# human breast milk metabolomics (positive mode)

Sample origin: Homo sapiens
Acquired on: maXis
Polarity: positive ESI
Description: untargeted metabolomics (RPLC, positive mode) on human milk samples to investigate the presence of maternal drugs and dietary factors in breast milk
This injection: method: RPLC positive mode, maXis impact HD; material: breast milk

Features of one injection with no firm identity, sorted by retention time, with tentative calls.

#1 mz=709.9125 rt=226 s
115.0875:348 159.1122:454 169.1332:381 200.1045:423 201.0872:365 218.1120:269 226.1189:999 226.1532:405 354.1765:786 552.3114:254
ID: Low-mass fragments fit 115.0875 C5H11N2O+. No formula scored well. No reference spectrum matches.

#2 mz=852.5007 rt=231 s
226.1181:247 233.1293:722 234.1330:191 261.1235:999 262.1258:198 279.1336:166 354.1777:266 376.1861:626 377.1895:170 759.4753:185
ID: No formula scored well. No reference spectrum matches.

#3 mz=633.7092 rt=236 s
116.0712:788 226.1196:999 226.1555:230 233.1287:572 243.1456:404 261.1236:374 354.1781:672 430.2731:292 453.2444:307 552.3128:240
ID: Low-mass fragments fit 116.0712 C5H10NO2+. No formula scored well. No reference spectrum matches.

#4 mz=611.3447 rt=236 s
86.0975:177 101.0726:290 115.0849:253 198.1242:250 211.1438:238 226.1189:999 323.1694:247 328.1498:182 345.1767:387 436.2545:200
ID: Low-mass fragments fit 101.0726 C4H9N2O+, 86.0975 C5H12N+. Often a marker: 86.0975 (leucine or isoleucine immonium); isomers are possible. No formula scored well. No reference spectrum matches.

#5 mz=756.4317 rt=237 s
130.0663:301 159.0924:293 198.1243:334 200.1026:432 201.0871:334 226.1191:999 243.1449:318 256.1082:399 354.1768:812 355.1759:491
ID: No formula scored well. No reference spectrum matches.

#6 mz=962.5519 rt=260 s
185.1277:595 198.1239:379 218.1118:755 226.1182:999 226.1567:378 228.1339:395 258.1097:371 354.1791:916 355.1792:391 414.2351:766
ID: No formula scored well. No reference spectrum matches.

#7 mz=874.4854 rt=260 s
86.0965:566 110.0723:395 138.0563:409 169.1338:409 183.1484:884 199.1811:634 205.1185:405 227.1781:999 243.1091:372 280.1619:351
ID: Low-mass fragments fit 86.0965 C5H12N+. Often a marker: 86.0965 (leucine or isoleucine immonium); isomers are possible. No formula scored well. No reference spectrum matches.

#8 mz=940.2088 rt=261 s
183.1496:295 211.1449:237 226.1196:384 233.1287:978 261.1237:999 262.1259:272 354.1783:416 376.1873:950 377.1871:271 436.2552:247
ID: No formula scored well. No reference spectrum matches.

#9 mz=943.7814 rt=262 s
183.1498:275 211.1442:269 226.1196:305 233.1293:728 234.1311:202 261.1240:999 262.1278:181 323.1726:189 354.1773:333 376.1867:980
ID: No formula scored well. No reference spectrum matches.

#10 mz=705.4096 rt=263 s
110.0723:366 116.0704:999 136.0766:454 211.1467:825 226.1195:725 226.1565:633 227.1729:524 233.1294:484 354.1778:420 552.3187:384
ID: Low-mass fragments fit 116.0704 C5H10NO2+. No formula scored well. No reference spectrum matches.

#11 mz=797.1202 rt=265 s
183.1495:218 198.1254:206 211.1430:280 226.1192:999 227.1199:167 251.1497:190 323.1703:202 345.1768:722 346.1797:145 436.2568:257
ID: No formula scored well. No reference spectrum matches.

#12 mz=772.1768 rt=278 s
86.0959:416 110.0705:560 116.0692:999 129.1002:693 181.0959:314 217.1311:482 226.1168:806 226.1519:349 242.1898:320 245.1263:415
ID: Low-mass fragments fit 116.0692 C5H10NO2+, 86.0959 C5H12N+. Often a marker: 86.0959 (leucine or isoleucine immonium); isomers are possible. No formula scored well. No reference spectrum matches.

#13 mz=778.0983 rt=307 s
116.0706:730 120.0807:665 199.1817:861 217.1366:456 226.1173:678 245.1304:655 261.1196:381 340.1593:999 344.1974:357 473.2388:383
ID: Low-mass fragments fit 116.0706 C5H10NO2+. No formula scored well. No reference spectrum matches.

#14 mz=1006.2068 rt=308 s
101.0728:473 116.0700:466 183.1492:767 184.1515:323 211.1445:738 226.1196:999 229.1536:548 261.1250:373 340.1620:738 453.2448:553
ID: Low-mass fragments fit 116.0700 C5H10NO2+, 101.0728 C4H9N2O+. No formula scored well. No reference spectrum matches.

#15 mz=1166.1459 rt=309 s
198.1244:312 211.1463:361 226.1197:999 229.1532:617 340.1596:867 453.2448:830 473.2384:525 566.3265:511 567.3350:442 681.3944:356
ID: No formula scored well. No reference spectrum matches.

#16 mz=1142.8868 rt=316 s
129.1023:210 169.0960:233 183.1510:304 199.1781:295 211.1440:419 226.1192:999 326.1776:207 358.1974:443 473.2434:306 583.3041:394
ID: No formula scored well. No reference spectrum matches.

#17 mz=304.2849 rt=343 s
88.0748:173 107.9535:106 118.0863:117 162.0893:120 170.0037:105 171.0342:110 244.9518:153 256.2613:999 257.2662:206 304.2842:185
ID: Tentative composition C17H38NO3+.

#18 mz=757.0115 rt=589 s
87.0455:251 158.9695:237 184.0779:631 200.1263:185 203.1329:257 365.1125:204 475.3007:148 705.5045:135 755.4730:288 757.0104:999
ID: Low-mass fragments fit 87.0455 C4H7O2+. No formula scored well. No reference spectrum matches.
